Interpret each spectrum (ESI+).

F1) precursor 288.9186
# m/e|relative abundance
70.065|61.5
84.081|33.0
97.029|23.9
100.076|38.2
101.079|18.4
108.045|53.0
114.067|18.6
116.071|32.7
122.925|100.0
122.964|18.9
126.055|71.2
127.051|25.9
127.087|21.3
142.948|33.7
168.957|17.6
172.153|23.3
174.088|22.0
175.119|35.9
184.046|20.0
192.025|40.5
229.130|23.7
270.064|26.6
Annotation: Reads as inorganic or metal-containing ion. This scan alone may not settle the call. RT 0.2 min.

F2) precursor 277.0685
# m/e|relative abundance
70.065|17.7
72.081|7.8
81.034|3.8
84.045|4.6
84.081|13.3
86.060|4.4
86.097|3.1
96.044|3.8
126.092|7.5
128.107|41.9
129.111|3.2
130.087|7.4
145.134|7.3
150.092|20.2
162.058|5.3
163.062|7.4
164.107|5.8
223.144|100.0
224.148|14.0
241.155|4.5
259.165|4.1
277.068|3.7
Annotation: Low-mass fragments fit 130.087 C6H12NO2+, 128.107 C7H14NO+, 126.092 C7H12NO+, 84.081 C5H10N+, 72.081 C4H10N+, 70.065 C4H8N+. Commonly read as 70.065 (proline immonium), though other structures fit. No confident formula. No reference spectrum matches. RT 0.3 min.

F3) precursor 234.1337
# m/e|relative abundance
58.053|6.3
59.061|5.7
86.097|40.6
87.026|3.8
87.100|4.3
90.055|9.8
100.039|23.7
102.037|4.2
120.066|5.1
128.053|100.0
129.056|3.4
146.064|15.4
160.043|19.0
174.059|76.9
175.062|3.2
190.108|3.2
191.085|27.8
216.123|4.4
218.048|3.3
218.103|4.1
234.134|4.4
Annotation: Ion formula probably C10H20NO5+. Some main peaks are unassigned, so the spectrum may be mixed. RT 0.3 min.

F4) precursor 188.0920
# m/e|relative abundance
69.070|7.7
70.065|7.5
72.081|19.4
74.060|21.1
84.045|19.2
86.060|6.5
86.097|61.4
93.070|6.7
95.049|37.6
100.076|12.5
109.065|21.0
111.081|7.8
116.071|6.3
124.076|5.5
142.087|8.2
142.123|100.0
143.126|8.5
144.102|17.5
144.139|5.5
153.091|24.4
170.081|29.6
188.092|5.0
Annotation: Ion formula C8H14NO4+; adduct and structure open. RT 0.4 min.
Peak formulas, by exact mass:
  m/z 188.092 precursor
  m/z 170.081 C8H12NO3+
  m/z 144.102 C7H14NO2+
  m/z 142.087 C7H12NO2+
  m/z 124.076 C7H10NO+
  m/z 116.071 C5H10NO2+
  m/z 111.081 C7H11O+
  m/z 109.065 C7H9O+
  m/z 100.076 C5H10NO+
  m/z 95.049 C6H7O+
  m/z 93.070 C7H9+
  m/z 86.097 C5H12N+
  m/z 86.060 C4H8NO+
  m/z 84.045 C4H6NO+
  m/z 74.060 C3H8NO+
  m/z 72.081 C4H10N+
  m/z 70.065 C4H8N+
  m/z 69.070 C5H9+

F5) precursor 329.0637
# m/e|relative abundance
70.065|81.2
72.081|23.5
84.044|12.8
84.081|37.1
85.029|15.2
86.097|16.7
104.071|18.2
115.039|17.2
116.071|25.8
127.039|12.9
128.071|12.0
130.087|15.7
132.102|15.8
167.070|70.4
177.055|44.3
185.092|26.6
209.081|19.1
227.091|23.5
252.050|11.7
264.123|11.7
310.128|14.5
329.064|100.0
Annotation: Low-mass fragments fit 132.102 C6H14NO2+, 130.087 C6H12NO2+, 128.071 C6H10NO2+, 127.039 C6H7O3+, 116.071 C5H10NO2+, 115.039 C5H7O3+, 104.071 C4H10NO2+, 86.097 C5H12N+, 85.029 C4H5O2+, 84.081 C5H10N+, 84.044 C4H6NO+, 72.081 C4H10N+, 70.065 C4H8N+. Commonly read as 86.097 (leucine or isoleucine immonium), 84.081 (lysine or pipecolate immonium), 84.044 (glutamate or glutamine fragment), though other structures fit. No confident formula. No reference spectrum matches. RT 0.4 min.

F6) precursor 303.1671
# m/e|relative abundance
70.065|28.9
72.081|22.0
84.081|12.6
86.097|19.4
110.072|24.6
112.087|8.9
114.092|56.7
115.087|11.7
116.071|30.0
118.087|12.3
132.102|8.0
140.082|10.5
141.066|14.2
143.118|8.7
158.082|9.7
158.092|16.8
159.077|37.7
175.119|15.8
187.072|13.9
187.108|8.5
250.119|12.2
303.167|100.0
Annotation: Ion formula probably C12H23N4O5+. This scan alone may not settle the call. RT 0.4 min.
Peak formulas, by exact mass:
  m/z 303.167 precursor
  m/z 250.119 C12H16N3O3+
  m/z 187.108 C8H15N2O3+
  m/z 187.072 C7H11N2O4+
  m/z 175.119 C6H15N4O2+
  m/z 159.077 C6H11N2O3+
  m/z 158.092 C6H12N3O2+
  m/z 158.082 C7H12NO3+
  m/z 143.118 C7H15N2O+
  m/z 141.066 C6H9N2O2+
  m/z 140.082 C6H10N3O+
  m/z 132.102 C6H14NO2+
  m/z 118.087 C5H12NO2+
  m/z 116.071 C5H10NO2+
  m/z 115.087 C5H11N2O+
  m/z 114.092 C6H12NO+
  m/z 112.087 C5H10N3+
  m/z 110.072 C5H8N3+
  m/z 86.097 C5H12N+
  m/z 84.081 C5H10N+
  m/z 72.081 C4H10N+
  m/z 70.065 C4H8N+

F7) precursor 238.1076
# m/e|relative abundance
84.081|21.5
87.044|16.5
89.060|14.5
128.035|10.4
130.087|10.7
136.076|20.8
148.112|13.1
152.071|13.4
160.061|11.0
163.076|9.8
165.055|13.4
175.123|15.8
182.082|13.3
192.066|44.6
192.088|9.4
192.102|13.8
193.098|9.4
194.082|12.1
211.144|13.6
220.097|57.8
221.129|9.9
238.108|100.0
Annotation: [M+H]+ of C12H15NO4, probably 3-(4-hydroxyphenyl)-2-(propanoylamino)propanoic acid, CCC(=O)NC(Cc1ccc(O)cc1)C(=O)O. RT 0.5 min.
Peak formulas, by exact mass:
  m/z 238.108 precursor
  m/z 220.097 C12H14NO3+
  m/z 194.082 C10H12NO3+
  m/z 192.102 C11H14NO2+
  m/z 192.066 C10H10NO3+
  m/z 182.082 C9H12NO3+ (piece *NC(Cc1ccc(O)cc1)C(=O)O)
  m/z 165.055 C9H9O3+ (piece *C(Cc1ccc(O)cc1)C(=O)O)
  m/z 163.076 C10H11O2+
  m/z 160.061 C6H10NO4+
  m/z 152.071 C8H10NO2+
  m/z 148.112 C10H14N+
  m/z 136.076 C8H10NO+ tyrosine immonium
  m/z 130.087 C6H12NO2+
  m/z 128.035 C5H6NO3+
  m/z 89.060 C4H9O2+
  m/z 87.044 C4H7O2+
  m/z 84.081 C5H10N+
Structure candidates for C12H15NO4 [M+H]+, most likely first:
  3-(4-hydroxyphenyl)-2-(propanoylamino)propanoic acid, CCC(=O)NC(Cc1ccc(O)cc1)C(=O)O, p=72%
  CC1OC(=O)Cn2c(C=O)ccc2C(O)C1C, p=7%
  not listed, p=21%

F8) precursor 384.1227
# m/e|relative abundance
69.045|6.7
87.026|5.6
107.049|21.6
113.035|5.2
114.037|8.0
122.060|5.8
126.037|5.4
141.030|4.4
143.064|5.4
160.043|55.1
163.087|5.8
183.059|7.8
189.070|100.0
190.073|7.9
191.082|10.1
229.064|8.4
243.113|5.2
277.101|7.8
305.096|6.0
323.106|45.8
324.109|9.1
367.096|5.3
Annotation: Tentatively amoxicilloic acid, CC1(C)SC(C(NC(=O)C(N)c2ccc(O)cc2)C(=O)O)NC1C(=O)O or a related isomer (C16H21N3O6S, [M+H]+). RT 0.5 min.
Peak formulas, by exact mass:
  m/z 367.096 C16H19N2O6S+
  m/z 323.106 C15H19N2O4S+
  m/z 305.096 C15H17N2O3S+
  m/z 277.101 C14H17N2O2S+
  m/z 243.113 C14H15N2O2+
  m/z 229.064 C9H13N2O3S+
  m/z 191.082 C10H11N2O2+
  m/z 183.059 C8H11N2OS+
  m/z 163.087 C9H11N2O+
  m/z 160.043 C6H10NO2S+
  m/z 143.064 C6H11N2S+
  m/z 141.030 C5H5N2O3+
  m/z 126.037 C6H8NS+
  m/z 122.060 C7H8NO+
  m/z 114.037 C5H8NS+
  m/z 113.035 C4H5N2O2+
  m/z 107.049 C7H7O+
  m/z 87.026 C4H7S+
  m/z 69.045 C3H5N2+
Structure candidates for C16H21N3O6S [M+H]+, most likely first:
  amoxicilloic acid, CC1(C)SC(C(NC(=O)C(N)c2ccc(O)cc2)C(=O)O)NC1C(=O)O, p=58%
  not listed, p=42%

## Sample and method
Organism or sample type: Homo sapiens
Acquired on: Q Exactive
Study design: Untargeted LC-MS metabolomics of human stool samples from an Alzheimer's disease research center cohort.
This injection: material: stool
Title: U19 Stanford ADRC Samples
MassIVE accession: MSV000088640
